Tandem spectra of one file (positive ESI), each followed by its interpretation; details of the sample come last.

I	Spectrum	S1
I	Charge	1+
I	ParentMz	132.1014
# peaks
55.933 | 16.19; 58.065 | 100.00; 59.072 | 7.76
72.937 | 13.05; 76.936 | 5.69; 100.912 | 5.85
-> C6H14NO2+; most likely C6H13NO2 as [M+H]+. No structure assigned. Class: Carboxylic acids and derivatives. RT 0.6 min.

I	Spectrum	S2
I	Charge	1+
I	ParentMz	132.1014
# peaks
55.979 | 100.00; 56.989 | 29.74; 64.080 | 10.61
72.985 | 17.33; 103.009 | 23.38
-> Ion formula C6H14NO2+; adduct and structure open. Some main peaks are unassigned, so the spectrum may be mixed. RT 0.6 min.

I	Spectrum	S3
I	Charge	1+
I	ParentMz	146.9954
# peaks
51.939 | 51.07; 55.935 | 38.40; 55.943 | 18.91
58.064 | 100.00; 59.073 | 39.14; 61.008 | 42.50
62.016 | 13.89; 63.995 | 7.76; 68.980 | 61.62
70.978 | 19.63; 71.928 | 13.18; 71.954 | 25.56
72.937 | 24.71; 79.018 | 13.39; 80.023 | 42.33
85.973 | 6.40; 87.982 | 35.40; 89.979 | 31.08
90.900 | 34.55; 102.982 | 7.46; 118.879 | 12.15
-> Reads as inorganic or metal-containing ion. This scan alone may not settle the call. RT 0.6 min.

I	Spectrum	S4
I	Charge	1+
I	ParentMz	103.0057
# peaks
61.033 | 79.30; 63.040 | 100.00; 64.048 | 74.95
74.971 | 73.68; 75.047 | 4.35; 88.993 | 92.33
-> Reads as inorganic or metal-containing ion. This scan alone may not settle the call. RT 0.6 min.

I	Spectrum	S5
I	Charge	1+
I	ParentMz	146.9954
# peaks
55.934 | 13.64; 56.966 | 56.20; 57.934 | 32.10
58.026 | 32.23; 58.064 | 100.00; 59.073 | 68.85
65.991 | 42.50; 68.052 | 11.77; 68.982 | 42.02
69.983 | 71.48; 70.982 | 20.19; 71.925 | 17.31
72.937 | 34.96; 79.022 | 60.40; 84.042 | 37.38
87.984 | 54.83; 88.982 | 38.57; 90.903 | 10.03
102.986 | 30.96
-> Reads as inorganic or metal-containing ion. This scan alone may not settle the call. RT 0.7 min.

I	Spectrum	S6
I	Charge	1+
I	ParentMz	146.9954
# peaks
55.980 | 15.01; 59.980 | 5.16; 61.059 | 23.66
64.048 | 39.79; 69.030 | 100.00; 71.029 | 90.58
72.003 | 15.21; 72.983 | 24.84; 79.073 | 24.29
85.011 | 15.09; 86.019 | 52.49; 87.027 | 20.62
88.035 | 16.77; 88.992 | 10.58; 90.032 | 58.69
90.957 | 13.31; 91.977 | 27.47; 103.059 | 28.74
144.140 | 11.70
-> Best ion formula, uncertain: C4H4ClN2O2+. This scan alone may not settle the call. Some main peaks are unassigned, so the spectrum may be mixed. RT 0.6 min.

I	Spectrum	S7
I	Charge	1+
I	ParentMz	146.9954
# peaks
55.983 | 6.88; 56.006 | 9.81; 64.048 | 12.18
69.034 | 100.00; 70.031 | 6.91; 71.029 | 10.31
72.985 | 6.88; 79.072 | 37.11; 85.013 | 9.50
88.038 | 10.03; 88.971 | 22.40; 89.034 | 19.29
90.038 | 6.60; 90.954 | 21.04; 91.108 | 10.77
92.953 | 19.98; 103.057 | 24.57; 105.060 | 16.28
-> Best ion formula, uncertain: C4H4ClN2O2+. This scan alone may not settle the call. Some main peaks are unassigned, so the spectrum may be mixed. RT 0.7 min.

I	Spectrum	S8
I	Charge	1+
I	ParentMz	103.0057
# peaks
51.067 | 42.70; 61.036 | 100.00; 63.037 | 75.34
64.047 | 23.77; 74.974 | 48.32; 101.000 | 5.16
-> Reads as inorganic or metal-containing ion. This scan alone may not settle the call. RT 0.7 min.

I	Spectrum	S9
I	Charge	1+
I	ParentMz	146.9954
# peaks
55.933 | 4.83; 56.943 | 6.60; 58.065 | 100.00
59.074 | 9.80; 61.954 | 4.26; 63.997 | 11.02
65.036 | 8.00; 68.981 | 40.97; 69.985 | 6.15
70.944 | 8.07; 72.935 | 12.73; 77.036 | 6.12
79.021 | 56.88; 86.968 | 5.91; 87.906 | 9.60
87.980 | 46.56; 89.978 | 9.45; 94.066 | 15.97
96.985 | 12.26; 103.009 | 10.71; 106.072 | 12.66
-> Reads as inorganic or metal-containing ion. This scan alone may not settle the call. RT 0.6 min.

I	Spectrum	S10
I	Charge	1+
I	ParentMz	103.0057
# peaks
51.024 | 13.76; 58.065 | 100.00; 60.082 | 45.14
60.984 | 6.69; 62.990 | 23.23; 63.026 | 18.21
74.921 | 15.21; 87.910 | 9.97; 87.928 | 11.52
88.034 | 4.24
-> Unknown. RT 0.6 min.

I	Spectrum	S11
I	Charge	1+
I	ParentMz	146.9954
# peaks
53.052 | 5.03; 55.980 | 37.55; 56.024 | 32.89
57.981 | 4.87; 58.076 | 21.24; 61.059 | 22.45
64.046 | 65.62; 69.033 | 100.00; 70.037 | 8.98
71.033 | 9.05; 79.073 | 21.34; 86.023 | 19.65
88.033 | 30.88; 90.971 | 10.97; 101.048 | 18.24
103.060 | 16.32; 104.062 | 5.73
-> Best ion formula, uncertain: C4H4ClN2O2+. This scan alone may not settle the call. Some main peaks are unassigned, so the spectrum may be mixed. RT 0.6 min.

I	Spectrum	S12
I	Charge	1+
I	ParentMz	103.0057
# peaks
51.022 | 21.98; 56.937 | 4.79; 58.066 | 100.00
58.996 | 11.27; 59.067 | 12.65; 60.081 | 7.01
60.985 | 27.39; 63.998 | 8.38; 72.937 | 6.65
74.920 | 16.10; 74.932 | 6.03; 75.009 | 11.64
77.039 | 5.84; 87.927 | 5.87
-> Low-mass fragments fit 75.009 C2H3O3+. RT 0.7 min.

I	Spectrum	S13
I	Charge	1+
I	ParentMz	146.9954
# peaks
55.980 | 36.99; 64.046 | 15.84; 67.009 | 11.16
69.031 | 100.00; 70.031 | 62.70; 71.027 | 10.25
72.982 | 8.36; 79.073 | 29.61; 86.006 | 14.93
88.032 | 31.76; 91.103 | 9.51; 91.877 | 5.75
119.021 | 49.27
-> Best ion formula, uncertain: C4H4ClN2O2+. This scan alone may not settle the call. Some main peaks are unassigned, so the spectrum may be mixed. RT 0.6 min.

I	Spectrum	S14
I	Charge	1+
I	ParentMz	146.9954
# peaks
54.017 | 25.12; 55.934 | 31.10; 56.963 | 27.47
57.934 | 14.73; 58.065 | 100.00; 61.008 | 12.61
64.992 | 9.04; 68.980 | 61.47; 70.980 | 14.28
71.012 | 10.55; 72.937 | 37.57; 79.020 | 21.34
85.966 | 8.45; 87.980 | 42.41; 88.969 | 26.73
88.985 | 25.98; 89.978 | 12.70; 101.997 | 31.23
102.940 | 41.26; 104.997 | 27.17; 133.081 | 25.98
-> Reads as inorganic or metal-containing ion. This scan alone may not settle the call. RT 0.6 min.

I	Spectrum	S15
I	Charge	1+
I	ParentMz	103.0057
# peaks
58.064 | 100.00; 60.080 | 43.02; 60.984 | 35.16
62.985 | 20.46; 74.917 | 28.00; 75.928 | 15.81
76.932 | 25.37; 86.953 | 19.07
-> Reads as inorganic or metal-containing ion. This scan alone may not settle the call. RT 0.6 min.

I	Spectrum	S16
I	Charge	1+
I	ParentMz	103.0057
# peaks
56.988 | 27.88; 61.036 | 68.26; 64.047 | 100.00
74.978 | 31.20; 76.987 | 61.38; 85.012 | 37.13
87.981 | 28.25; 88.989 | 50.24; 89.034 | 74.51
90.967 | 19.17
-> Reads as inorganic or metal-containing ion. This scan alone may not settle the call. RT 0.6 min.

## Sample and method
Study design: The study prioritised one sponge extract containing a new alkaloid family.
Sample: run type: standard; method: UPLC-QTOF MS/MS, Agilent 6545
Study: Marine Specimens Lab
Repository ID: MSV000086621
